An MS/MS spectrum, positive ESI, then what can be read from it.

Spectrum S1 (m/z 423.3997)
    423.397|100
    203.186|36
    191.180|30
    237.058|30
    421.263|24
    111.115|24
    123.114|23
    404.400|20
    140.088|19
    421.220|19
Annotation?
Ion formula probably C31H51+. This spectrum alone may not be enough to confirm it. Much of the strong signal is not assigned to this ion. Retention 8.9 min.

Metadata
Mass spectrometer: maXis
Study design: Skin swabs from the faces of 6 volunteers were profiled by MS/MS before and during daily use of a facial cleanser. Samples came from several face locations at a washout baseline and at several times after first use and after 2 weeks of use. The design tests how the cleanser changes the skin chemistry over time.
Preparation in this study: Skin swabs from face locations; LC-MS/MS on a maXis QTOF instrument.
Sample metadata: run type: pooled QC
Data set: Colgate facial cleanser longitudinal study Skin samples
